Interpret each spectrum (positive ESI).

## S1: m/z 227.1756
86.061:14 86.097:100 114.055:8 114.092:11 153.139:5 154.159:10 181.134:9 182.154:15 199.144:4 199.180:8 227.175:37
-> Likely formula C12H22N2O2 ([M+H]+, ion C12H23N2O2+). Confidence 0.76. Observed at 4.0 min.
Peak formulas, by exact mass: m/z 227.175 precursor; m/z 199.180 C11H23N2O+ loss of CO; m/z 182.154 C11H20NO+ loss of CH3NO; m/z 181.134 C10H17N2O+ loss of C2H6O; m/z 154.159 C10H20N+ loss of C2H3NO2; m/z 153.139 C9H17N2+ loss of C3H6O2; m/z 114.092 C6H12NO+ loss of C6H11NO; m/z 114.055 C5H8NO2+ loss of C7H15N; m/z 86.097 C5H12N+ loss of C7H11NO2; m/z 86.061 C4H8NO+ loss of C8H15NO
Possible structures for C12H22N2O2 [M+H]+ (probability): Cyclo(L-leucyl-leucyl), CC(C)CC1NC(=O)C(CC(C)C)NC1=O, p=0.42; Cyclo-(Leu-Ile), CCC(C)C1N=C(O)C(CC(C)C)N=C1O, p=0.10; cyclo(L-isoleucyl-isoleucyl), CCC(C)C1NC(=O)C(C(C)CC)NC1=O, p=0.06; other, p=0.42

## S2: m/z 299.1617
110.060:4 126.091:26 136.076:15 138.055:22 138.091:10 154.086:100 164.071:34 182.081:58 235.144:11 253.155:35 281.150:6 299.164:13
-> Tentative composition C14H23N2O5+. This scan alone may not settle the call. Confidence 0.82. Observed at 4.1 min.
Peak formulas, by exact mass: m/z 281.150 C14H21N2O4+ loss of H2O; m/z 253.155 C13H21N2O3+ loss of CH2O2; m/z 235.144 C13H19N2O2+ loss of CH2O2 + H2O; m/z 182.081 C9H12NO3+ loss of C5H11NO2; m/z 164.071 C9H10NO2+ loss of C5H13NO3; m/z 154.086 C8H12NO2+ loss of C6H11NO3; m/z 138.091 C8H12NO+ loss of C6H11NO4; m/z 138.055 C7H8NO2+ loss of C7H15NO3; m/z 136.076 C8H10NO+ loss of C6H13NO4; m/z 126.091 C7H12NO+ loss of C7H11NO4

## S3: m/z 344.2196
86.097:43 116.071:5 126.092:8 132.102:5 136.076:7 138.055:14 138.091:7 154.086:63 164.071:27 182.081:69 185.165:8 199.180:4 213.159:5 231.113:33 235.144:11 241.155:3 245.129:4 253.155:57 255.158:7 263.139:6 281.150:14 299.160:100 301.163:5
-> Tentative composition C16H30N3O5+. This scan alone may not settle the call. Confidence 0.75. Observed at 4.1 min.
Peak formulas, by exact mass: m/z 299.160 C14H23N2O5+ loss of C2H7N; m/z 281.150 C14H21N2O4+ loss of C2H9NO; m/z 263.139 C14H19N2O3+ loss of C2H11NO2; m/z 253.155 C13H21N2O3+ loss of C3H9NO2; m/z 245.129 C14H17N2O2+ loss of C2H13NO3; m/z 235.144 C13H19N2O2+ loss of C3H11NO3; m/z 231.113 C13H15N2O2+ loss of C3H15NO3; m/z 213.159 C11H21N2O2+ loss of C5H9NO3; m/z 199.180 C11H23N2O+ loss of C5H7NO4; m/z 185.165 C10H21N2O+ loss of C6H9NO4; m/z 182.081 C9H12NO3+ loss of C7H18N2O2; m/z 164.071 C9H10NO2+ loss of C7H20N2O3; m/z 154.086 C8H12NO2+ loss of C8H18N2O3; m/z 138.091 C8H12NO+; m/z 138.055 C7H8NO2+; m/z 136.076 C8H10NO+; m/z 132.102 C6H14NO2+; m/z 126.092 C7H12NO+; m/z 116.071 C5H10NO2+; m/z 86.097 C5H12N+

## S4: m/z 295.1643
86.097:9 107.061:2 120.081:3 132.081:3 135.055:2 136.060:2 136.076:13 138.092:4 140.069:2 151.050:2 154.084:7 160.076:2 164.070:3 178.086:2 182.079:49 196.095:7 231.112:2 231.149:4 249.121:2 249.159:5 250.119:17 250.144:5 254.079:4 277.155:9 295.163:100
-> Likely formula C13H24N2O4 ([M+Na]+, ion C13H24N2NaO4+). Confidence 0.86. Observed at 4.1 min.
Peak formulas, by exact mass: m/z 295.163 precursor; m/z 249.121 C11H18N2NaO3+ loss of C2H6O; m/z 196.095 C8H15NNaO3+ loss of C5H9NO; m/z 182.079 C7H13NNaO3+ loss of C6H11NO; m/z 178.086 C10H12NO2+ loss of C3H12NNaO2; m/z 154.084 C6H13NNaO2+ loss of C7H11NO2; m/z 151.050 C7H7N2O2+ loss of C6H17NaO2; m/z 138.092 C8H12NO+ loss of C5H12NNaO3; m/z 136.076 C8H10NO+ loss of C5H14NNaO3; m/z 135.055 C7H7N2O+ loss of C6H17NaO3; m/z 132.081 C9H10N+ loss of C4H14NNaO4; m/z 120.081 C8H10N+ loss of C5H14NNaO4; m/z 107.061 C6H7N2+ loss of C7H17NaO4; m/z 86.097 C5H12N+

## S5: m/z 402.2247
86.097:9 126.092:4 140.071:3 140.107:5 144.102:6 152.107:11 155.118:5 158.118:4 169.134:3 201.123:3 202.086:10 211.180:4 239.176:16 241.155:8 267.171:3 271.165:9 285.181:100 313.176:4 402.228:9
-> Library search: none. Ranked ion formulas (unconfirmed): C18H32N3O7+ 0.12. Low-mass fragments fit 152.107 C9H14NO+, 144.102 C7H14NO2+, 86.097 C5H12N+. Observed at 4.1 min.

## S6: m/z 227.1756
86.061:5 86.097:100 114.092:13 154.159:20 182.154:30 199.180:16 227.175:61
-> [M+H]+ of C12H22N2O2; a weak lead is Cyclo(L-leucyl-leucyl), CC(C)CC1NC(=O)C(CC(C)C)NC1=O or something close to it. Confidence 0.52. Observed at 4.2 min.
Peak formulas, by exact mass: m/z 227.175 precursor; m/z 199.180 C11H23N2O+ loss of CO; m/z 182.154 C11H20NO+ loss of CH3NO; m/z 154.159 C10H20N+ loss of C2H3NO2; m/z 114.092 C6H12NO+ loss of C6H11NO; m/z 86.097 C5H12N+ loss of C7H11NO2; m/z 86.061 C4H8NO+ loss of C8H15NO
Possible structures for C12H22N2O2 [M+H]+ (probability): Cyclo(L-leucyl-leucyl), CC(C)CC1NC(=O)C(CC(C)C)NC1=O, p=0.49; Cyclo-(Leu-Ile), CCC(C)C1N=C(O)C(CC(C)C)N=C1O, p=0.04; other, p=0.47

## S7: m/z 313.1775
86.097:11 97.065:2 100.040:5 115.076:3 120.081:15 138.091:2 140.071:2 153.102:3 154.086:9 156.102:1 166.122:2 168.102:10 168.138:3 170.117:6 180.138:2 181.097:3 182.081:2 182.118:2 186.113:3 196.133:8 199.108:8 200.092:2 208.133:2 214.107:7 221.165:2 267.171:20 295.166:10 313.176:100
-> Tentative composition C15H25N2O5+. Confidence 0.59. Observed at 4.2 min.
Peak formulas, by exact mass: m/z 313.176 precursor; m/z 295.166 C15H23N2O4+ loss of H2O; m/z 267.171 C14H23N2O3+ loss of CH2O2; m/z 221.165 C13H21N2O+ loss of C2H4O4; m/z 214.107 C10H16NO4+ loss of C5H9NO; m/z 208.133 C12H18NO2+ loss of C3H7NO3; m/z 200.092 C9H14NO4+ loss of C6H11NO; m/z 199.108 C9H15N2O3+ loss of C6H10O2; m/z 196.133 C11H18NO2+ loss of C4H7NO3; m/z 186.113 C9H16NO3+ loss of C6H9NO2; m/z 182.118 C10H16NO2+ loss of C5H9NO3; m/z 182.081 C9H12NO3+ loss of C6H13NO2; m/z 181.097 C9H13N2O2+ loss of C6H12O3; m/z 180.138 C11H18NO+ loss of C4H7NO4; m/z 170.117 C9H16NO2+ loss of C6H9NO3; m/z 168.138 C10H18NO+ loss of C5H7NO4; m/z 168.102 C9H14NO2+ loss of C6H11NO3; m/z 166.122 C10H16NO+ loss of C5H9NO4; m/z 156.102 C8H14NO2+ loss of C7H11NO3; m/z 154.086 C8H12NO2+ loss of C7H13NO3; m/z 153.102 C8H13N2O+ loss of C7H12O4; m/z 140.071 C7H10NO2+ loss of C8H15NO3; m/z 138.091 C8H12NO+ loss of C7H13NO4; m/z 120.081 C8H10N+ loss of C7H15NO5; m/z 115.076 C6H11O2+ loss of C9H14N2O3; m/z 100.040 C4H6NO2+; m/z 97.065 C6H9O+; m/z 86.097 C5H12N+

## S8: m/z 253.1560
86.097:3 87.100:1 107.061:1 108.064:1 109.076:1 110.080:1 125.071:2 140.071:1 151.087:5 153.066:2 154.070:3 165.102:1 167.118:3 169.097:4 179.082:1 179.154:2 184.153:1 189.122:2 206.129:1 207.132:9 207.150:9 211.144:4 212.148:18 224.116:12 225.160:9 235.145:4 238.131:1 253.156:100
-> Tentative composition C13H21N2O3+. Confidence 0.74. Observed at 4.2 min.
Peak formulas, by exact mass: m/z 253.156 precursor; m/z 235.145 C13H19N2O2+ loss of H2O; m/z 225.160 C12H21N2O2+ loss of CO; m/z 224.116 C11H16N2O3+•; m/z 211.144 C11H19N2O2+ loss of C2H2O; m/z 207.150 C12H19N2O+ loss of CH2O2; m/z 179.154 C11H19N2+ loss of C2H2O3; m/z 179.082 C9H11N2O2+ loss of C4H10O; m/z 169.097 C8H13N2O2+ loss of C5H8O; m/z 167.118 C9H15N2O+ loss of C4H6O2; m/z 165.102 C9H13N2O+ loss of C4H8O2; m/z 153.066 C7H9N2O2+ loss of C6H12O; m/z 151.087 C8H11N2O+ loss of C5H10O2; m/z 140.071 C7H10NO2+ loss of C6H11NO; m/z 125.071 C6H9N2O+ loss of C7H12O2; m/z 109.076 C6H9N2+ loss of C7H12O3; m/z 107.061 C6H7N2+ loss of C7H14O3; m/z 86.097 C5H12N+ loss of C8H9NO3

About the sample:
Species: Alteromonas
Acquired on: Q Exactive
Sample metadata: method: native ESI with post-column iron addition; medium: iron-supplemented medium; extract: PPL SPE, not acidified; genotype: wild type
Dataset: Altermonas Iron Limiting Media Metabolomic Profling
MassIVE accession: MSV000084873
